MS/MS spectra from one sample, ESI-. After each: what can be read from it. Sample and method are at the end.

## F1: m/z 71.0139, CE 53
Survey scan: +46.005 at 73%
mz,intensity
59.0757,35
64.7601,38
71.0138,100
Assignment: Ion formula probably C3H3O2-. Another ion of the same compound would help confirm this. Retention time: 29.2 min.

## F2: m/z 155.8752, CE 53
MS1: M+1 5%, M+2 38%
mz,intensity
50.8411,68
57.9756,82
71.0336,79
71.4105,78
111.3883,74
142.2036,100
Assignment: Reads as inorganic or metal-containing ion. This scan alone may not settle the call. Estimated probability 0.78. Retention time: 29.2 min.

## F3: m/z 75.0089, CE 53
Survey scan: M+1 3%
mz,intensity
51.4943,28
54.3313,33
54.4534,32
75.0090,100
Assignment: Composition C2H3O3-; not identified further. This scan alone may not settle the call. Retention time: 29.3 min.

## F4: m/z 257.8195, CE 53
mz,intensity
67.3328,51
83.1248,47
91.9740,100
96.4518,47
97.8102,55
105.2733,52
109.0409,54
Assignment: Reads as inorganic or metal-containing ion. This scan alone may not settle the call. Estimated probability 0.78. Retention time: 29.3 min.

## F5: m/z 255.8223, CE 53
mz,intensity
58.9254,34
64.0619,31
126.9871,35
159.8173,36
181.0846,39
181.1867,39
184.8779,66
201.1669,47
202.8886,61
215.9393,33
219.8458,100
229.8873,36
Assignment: Reads as inorganic or metal-containing ion. Estimated probability 0.65. Retention time: 29.3 min.

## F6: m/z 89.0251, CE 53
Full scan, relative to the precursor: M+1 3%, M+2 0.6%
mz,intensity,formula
71.0138,3,C3H3O2-
72.9934,1,C2HO3-
87.0094,2,
89.0250,100,C3H5O3- (precursor)
Assignment: C3H5O3-; most likely C3H6O3 as [M-H]-. No structure assigned. Estimated probability 0.84. Retention time: 29.4 min.
Structure candidates for C3H6O3 [M-H]-, most likely first: Lactic acid, CC(O)C(=O)O: 0.17; 1,1-dihydroxypropan-2-one, CC(=O)C(O)O: 0.08; Dihydroxyacetone, O=C(CO)CO: 0.06; prop-2-ene-1,1,2-triol, C=C(O)C(O)O: 0.05; 3,3-dihydroxypropanal, O=CCC(O)O: 0.04; none of these: 0.60

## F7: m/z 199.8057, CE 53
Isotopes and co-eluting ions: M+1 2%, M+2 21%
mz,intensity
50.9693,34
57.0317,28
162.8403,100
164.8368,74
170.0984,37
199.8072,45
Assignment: Reads as inorganic or metal-containing ion. Estimated probability 0.65. Retention time: 29.4 min.

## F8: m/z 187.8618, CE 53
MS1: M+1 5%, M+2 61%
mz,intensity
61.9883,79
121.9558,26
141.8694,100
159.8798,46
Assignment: Reads as inorganic or metal-containing ion. This scan alone may not settle the call. Estimated probability 0.78. Retention time: 29.5 min.

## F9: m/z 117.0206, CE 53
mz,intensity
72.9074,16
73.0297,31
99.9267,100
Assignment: Reads as inorganic or metal-containing ion. This scan alone may not settle the call. Estimated probability 0.78. The spectrum may be mixed. Retention time: 29.5 min.

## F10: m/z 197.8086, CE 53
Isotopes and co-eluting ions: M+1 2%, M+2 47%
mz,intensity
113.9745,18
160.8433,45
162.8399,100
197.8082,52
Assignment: Reads as inorganic or metal-containing ion. This scan alone may not settle the call. Estimated probability 0.78. Retention time: 29.5 min.

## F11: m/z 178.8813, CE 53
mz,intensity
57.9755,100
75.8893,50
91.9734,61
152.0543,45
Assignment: Reads as inorganic or metal-containing ion. Estimated probability 0.65. Retention time: 29.5 min.

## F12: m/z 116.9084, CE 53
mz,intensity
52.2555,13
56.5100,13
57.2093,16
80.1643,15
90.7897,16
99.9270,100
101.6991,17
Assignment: Reads as inorganic or metal-containing ion. This scan alone may not settle the call. Estimated probability 0.78. The spectrum may be mixed. Retention time: 29.6 min.

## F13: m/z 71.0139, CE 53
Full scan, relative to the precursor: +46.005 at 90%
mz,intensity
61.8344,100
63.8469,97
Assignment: Ion formula probably C3H3O2-. Another ion of the same compound would help confirm this. Much of the strong signal is not assigned to this ion. Retention time: 29.6 min.

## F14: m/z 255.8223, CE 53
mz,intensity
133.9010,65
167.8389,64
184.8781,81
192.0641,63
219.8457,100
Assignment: Reads as inorganic or metal-containing ion. Estimated probability 0.65. Retention time: 29.8 min.

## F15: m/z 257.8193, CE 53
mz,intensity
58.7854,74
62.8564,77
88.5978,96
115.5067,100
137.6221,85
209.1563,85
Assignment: Reads as inorganic or metal-containing ion. This scan alone may not settle the call. Estimated probability 0.78. Retention time: 29.8 min.

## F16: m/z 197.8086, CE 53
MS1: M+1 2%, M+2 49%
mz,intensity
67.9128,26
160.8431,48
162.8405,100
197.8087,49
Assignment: Reads as inorganic or metal-containing ion. Estimated probability 0.80. Retention time: 29.9 min.

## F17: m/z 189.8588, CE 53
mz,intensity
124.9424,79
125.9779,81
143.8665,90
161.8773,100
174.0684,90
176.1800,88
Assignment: Reads as inorganic or metal-containing ion. Estimated probability 0.65. Retention time: 30.0 min.

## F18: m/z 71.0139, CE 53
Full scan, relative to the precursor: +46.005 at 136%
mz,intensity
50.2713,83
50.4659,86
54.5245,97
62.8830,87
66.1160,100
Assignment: Ion formula probably C3H3O2-. Another ion of the same compound would help confirm this. Much of the strong signal is not assigned to this ion. Retention time: 30.0 min.

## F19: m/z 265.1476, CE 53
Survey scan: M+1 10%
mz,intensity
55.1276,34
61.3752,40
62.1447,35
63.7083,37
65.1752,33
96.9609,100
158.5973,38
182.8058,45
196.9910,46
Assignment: Ion formula probably C12H25O4S-. Much of the strong signal is not assigned to this ion. Retention time: 30.1 min.

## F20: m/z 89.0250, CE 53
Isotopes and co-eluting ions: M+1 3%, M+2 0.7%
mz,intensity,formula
66.0134,1,
71.0139,3,C3H3O2-
87.0094,2,
89.0251,100,C3H5O3- (precursor)
Assignment: Ion formula probably C3H5O3-. Estimated probability 0.72. Retention time: 30.2 min.
Structure candidates for C3H6O3 [M-H]-, most likely first: Lactic acid, CC(O)C(=O)O: 0.04; Dihydroxyacetone, O=C(CO)CO: 0.04; 1,1-dihydroxypropan-2-one, CC(=O)C(O)O: 0.04; prop-2-ene-1,1,2-triol, C=C(O)C(O)O: 0.04; 3,3-dihydroxypropanal, O=CCC(O)O: 0.04; none of these: 0.80

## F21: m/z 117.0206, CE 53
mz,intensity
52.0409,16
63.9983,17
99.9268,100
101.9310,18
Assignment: Reads as inorganic or metal-containing ion. Estimated probability 0.65. The spectrum may be mixed. Retention time: 30.3 min.

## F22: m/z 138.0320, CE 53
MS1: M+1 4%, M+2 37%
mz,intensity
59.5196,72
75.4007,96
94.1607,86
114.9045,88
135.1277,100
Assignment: Ion formula probably C3H9NO3P-. This scan alone may not settle the call. Much of the strong signal is not assigned to this ion. Retention time: 30.3 min.

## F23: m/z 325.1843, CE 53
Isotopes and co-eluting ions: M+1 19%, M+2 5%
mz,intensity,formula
79.9577,39,
119.0517,65,
183.0134,100,C8H7O3S-
189.1564,50,
325.1844,100,C18H29O3S- (precursor)
Assignment: Ion formula probably C18H29O3S-. This scan alone may not settle the call. Estimated probability 0.70. Retention time: 30.3 min.
Structure candidates for C18H30O3S [M-H]-, most likely first: 4-dodecan-3-ylbenzenesulfonic acid, CCCCCCCCCC(CC)c1ccc(S(=O)(=O)O)cc1: 0.24; 4-dodecan-5-ylbenzenesulfonic acid, CCCCCCCC(CCCC)c1ccc(S(=O)(=O)O)cc1: 0.04; none of these: 0.72

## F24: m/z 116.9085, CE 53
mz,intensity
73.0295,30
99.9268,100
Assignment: Reads as inorganic or metal-containing ion. This scan alone may not settle the call. Estimated probability 0.78. The spectrum may be mixed. Retention time: 30.4 min.

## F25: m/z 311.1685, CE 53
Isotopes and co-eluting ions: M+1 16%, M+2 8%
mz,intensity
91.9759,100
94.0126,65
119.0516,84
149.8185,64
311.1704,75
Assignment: Composition C17H27O3S-; not identified further. This scan alone may not settle the call. Much of the strong signal is not assigned to this ion. Retention time: 30.4 min.

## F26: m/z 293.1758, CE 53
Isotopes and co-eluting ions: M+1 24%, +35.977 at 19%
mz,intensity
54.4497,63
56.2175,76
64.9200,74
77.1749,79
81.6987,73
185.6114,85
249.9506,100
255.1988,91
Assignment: Ion formula probably C17H25O4-. This scan alone may not settle the call. Much of the strong signal is not assigned to this ion. Retention time: 30.5 min.

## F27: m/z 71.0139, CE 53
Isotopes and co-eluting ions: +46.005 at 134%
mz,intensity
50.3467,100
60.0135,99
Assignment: Ion formula probably C3H3O2-. Another ion of the same compound would help confirm this. Much of the strong signal is not assigned to this ion. Retention time: 30.6 min.

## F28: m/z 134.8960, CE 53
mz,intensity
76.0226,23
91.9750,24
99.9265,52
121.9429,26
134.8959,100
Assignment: Reads as inorganic or metal-containing ion. Estimated probability 0.65. The spectrum may be mixed. Retention time: 30.7 min.

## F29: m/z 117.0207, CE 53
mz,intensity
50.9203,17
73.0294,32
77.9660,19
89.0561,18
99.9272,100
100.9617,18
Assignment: Reads as inorganic or metal-containing ion. Estimated probability 0.65. The spectrum may be mixed. Retention time: 30.7 min.

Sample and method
Species: Rattus norvegicus
Instrument: Thermo Q Exactive Orbitrap
Time: 3 weeks treatment
Material: serum
Health: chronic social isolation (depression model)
Dose: 15 mg/kg/day
Treatment: fluoxetine
Sample: group: Chronic social isolation
Study: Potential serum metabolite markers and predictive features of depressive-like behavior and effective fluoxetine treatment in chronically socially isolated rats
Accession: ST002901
